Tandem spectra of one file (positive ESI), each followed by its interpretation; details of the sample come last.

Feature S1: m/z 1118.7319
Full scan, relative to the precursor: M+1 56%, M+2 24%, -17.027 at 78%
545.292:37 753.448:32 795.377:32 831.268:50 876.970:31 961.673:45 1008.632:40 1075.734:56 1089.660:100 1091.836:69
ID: Tentative composition C60H96N9O11+. This ion alone may not settle the call. Some main peaks are unassigned, so the spectrum may be mixed. RT = 45.3 min Collision energy 35.

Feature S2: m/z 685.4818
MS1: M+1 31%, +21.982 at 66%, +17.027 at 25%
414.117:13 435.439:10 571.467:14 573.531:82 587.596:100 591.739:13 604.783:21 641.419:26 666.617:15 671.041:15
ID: Tentative composition C38H70O8P+. A better scan would help confirm this. Some main peaks are unassigned, so the spectrum may be mixed. RT = 45.3 min Collision energy 35.

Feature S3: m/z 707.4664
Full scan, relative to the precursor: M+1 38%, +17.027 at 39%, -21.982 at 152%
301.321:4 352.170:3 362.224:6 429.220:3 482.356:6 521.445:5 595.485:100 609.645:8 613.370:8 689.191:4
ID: A weak lead: PA 35:3, C38H69O8P, [M+Na]+. This ion alone may not settle the call. RT = 45.3 min Collision energy 35.

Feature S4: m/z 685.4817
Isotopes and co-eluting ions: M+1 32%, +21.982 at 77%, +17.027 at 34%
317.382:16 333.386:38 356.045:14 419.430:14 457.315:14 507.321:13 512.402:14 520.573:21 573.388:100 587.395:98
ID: Tentative composition C38H70O8P+. A better scan would help confirm this. Some main peaks are unassigned, so the spectrum may be mixed. RT = 45.3 min Collision energy 35.

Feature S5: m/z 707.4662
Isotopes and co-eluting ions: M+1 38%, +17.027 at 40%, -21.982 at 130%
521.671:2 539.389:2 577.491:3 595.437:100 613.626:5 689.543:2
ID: A weak lead: PA 35:3, C38H69O8P, [M+Na]+. This ion alone may not settle the call. RT = 45.4 min Collision energy 35.

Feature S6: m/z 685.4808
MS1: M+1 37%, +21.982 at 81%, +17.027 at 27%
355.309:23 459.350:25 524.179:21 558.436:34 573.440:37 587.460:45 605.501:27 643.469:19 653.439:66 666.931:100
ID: Tentative composition C38H70O8P+. A better scan would help confirm this. RT = 45.4 min Collision energy 35.

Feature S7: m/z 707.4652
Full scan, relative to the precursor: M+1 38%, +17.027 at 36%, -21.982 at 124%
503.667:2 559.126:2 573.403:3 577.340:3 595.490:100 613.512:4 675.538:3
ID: Tentative composition C38H69NaO8P+. This ion alone may not settle the call. RT = 45.4 min Collision energy 35.

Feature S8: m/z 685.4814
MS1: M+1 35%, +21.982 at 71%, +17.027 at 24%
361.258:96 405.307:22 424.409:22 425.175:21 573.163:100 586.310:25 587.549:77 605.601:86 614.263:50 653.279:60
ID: Tentative composition C38H70O8P+. A better scan would help confirm this. Some main peaks are unassigned, so the spectrum may be mixed. RT = 45.4 min Collision energy 35.

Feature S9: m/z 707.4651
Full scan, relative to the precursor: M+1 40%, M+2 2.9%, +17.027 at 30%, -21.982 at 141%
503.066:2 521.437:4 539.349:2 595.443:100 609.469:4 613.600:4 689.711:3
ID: A weak lead: PA 35:3, C38H69O8P, [M+Na]+. This ion alone may not settle the call. RT = 45.4 min Collision energy 35.

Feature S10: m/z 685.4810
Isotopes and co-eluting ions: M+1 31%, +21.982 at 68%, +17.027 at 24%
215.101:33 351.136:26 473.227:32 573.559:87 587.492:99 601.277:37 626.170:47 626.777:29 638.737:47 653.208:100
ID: Tentative composition C38H70O8P+. A better scan would help confirm this. Some main peaks are unassigned, so the spectrum may be mixed. RT = 45.5 min Collision energy 35.

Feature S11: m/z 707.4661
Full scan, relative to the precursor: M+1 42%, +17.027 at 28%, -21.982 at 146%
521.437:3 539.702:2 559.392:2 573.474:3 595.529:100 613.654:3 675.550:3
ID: Tentative composition C38H69NaO8P+. This ion alone may not settle the call. Some main peaks are unassigned, so the spectrum may be mixed. RT = 45.5 min Collision energy 35.

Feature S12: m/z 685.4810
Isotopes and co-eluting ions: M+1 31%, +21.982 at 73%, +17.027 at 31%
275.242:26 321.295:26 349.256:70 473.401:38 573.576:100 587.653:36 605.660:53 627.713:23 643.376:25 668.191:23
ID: Tentative composition C38H70O8P+. A better scan would help confirm this. Some main peaks are unassigned, so the spectrum may be mixed. RT = 45.5 min Collision energy 35.

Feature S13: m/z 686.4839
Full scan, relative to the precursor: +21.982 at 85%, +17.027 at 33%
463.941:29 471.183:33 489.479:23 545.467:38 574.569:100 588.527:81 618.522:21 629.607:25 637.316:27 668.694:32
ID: Tentative composition C38H70O8P+. The selected precursor is its M+1 isotope peak. RT = 45.5 min Collision energy 35.

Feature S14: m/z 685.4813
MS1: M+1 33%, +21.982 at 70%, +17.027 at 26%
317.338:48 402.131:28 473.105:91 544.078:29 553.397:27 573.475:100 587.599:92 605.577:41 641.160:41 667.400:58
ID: Tentative composition C38H70O8P+. A better scan would help confirm this. Some main peaks are unassigned, so the spectrum may be mixed. RT = 45.5 min Collision energy 35.

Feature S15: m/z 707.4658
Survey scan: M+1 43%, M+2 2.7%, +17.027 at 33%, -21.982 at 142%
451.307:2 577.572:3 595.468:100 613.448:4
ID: A weak lead: PA 35:3, C38H69O8P, [M+Na]+. This ion alone may not settle the call. RT = 45.5 min Collision energy 35.

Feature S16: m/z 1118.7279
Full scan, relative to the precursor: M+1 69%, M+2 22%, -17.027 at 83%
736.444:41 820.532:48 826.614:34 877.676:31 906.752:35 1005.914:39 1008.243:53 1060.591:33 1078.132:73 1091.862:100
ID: Tentative composition C60H96N9O11+. This ion alone may not settle the call. Some main peaks are unassigned, so the spectrum may be mixed. RT = 45.5 min Collision energy 35.

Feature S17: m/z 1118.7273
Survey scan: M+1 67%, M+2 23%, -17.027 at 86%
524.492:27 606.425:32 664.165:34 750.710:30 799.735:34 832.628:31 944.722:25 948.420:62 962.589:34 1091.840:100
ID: Tentative composition C60H96N9O11+. This ion alone may not settle the call. Some main peaks are unassigned, so the spectrum may be mixed. RT = 45.6 min Collision energy 35.

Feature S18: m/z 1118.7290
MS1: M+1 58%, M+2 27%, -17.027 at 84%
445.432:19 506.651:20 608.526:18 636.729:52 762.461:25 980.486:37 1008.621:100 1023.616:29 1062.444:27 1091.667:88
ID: Tentative composition C60H96N9O11+. This ion alone may not settle the call. Some main peaks are unassigned, so the spectrum may be mixed. RT = 45.6 min Collision energy 35.

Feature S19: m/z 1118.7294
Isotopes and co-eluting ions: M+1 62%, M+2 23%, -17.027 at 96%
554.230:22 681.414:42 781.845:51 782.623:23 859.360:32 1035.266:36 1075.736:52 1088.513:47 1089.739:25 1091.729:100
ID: Tentative composition C60H96N9O11+. This ion alone may not settle the call. Some main peaks are unassigned, so the spectrum may be mixed. RT = 45.6 min Collision energy 35.

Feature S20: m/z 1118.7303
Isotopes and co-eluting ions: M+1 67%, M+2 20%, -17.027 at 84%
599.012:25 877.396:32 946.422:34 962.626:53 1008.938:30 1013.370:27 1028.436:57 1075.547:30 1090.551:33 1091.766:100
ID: Tentative composition C60H96N9O11+. This ion alone may not settle the call. Some main peaks are unassigned, so the spectrum may be mixed. RT = 45.7 min Collision energy 35.

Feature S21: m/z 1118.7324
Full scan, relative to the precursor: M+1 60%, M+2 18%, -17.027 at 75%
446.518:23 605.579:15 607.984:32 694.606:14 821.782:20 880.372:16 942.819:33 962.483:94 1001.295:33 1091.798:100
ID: Tentative composition C60H96N9O11+. This ion alone may not settle the call. Some main peaks are unassigned, so the spectrum may be mixed. RT = 45.7 min Collision energy 35.

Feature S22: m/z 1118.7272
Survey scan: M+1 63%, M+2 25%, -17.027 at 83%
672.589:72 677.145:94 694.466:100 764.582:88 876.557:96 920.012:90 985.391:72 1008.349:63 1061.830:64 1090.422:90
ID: Tentative composition C60H96N9O11+. This ion alone may not settle the call. Some main peaks are unassigned, so the spectrum may be mixed. RT = 45.7 min Collision energy 35.

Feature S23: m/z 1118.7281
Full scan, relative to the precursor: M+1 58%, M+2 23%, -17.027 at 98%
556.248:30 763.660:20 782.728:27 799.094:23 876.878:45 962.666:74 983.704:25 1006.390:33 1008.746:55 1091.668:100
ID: Tentative composition C60H96N9O11+. This ion alone may not settle the call. Some main peaks are unassigned, so the spectrum may be mixed. RT = 45.8 min Collision energy 35.

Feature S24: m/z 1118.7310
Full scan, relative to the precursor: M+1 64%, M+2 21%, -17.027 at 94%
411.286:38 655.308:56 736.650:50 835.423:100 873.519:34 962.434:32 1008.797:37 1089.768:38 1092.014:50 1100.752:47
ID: Tentative composition C60H96N9O11+. This ion alone may not settle the call. RT = 45.8 min Collision energy 35.

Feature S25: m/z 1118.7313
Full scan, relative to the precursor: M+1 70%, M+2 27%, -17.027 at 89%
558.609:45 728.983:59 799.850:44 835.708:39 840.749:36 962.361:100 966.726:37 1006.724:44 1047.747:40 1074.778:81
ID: Tentative composition C60H96N9O11+. This ion alone may not settle the call. Some main peaks are unassigned, so the spectrum may be mixed. RT = 45.9 min Collision energy 35.

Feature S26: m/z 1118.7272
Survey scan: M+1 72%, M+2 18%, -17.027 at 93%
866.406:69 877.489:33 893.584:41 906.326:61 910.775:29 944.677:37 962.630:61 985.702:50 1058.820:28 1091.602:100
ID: Tentative composition C60H96N9O11+. This ion alone may not settle the call. RT = 45.9 min Collision energy 35.

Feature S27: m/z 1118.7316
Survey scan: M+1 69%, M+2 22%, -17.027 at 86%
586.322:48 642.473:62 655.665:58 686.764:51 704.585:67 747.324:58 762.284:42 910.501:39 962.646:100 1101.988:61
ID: Tentative composition C60H96N9O11+. This ion alone may not settle the call. RT = 45.9 min Collision energy 35.
Assigned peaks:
- 747.324: C39H47N4O11+
- 910.501: C45H68N9O11+

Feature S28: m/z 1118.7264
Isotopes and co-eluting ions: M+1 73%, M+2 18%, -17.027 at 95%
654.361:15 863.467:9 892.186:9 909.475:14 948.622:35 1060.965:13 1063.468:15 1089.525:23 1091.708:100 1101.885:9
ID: Tentative composition C60H96N9O11+. This ion alone may not settle the call. RT = 46.0 min Collision energy 35.
Assigned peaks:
- 863.467: C44H63N8O10+
- 1091.708: C59H95N8O11+ (HCN lost)

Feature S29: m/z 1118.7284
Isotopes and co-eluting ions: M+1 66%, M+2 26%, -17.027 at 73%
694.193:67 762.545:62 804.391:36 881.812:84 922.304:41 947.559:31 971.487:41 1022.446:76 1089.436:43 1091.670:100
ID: Tentative composition C60H96N9O11+. This ion alone may not settle the call. Some main peaks are unassigned, so the spectrum may be mixed. RT = 46.0 min Collision energy 35.

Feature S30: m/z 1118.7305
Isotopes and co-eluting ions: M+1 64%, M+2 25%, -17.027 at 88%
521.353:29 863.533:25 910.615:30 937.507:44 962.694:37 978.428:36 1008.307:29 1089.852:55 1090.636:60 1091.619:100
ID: Tentative composition C60H96N9O11+. This ion alone may not settle the call. Some main peaks are unassigned, so the spectrum may be mixed. RT = 46.1 min Collision energy 35.

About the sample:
Source given for the study: Brassica oleracea var. capitata
MS platform: LTQ-FT (Thermo Fisher Scientific)
Run details: cultivar: Hatukoi; tissue: leaf; organism: Brassica oleracea var. capitata
Study: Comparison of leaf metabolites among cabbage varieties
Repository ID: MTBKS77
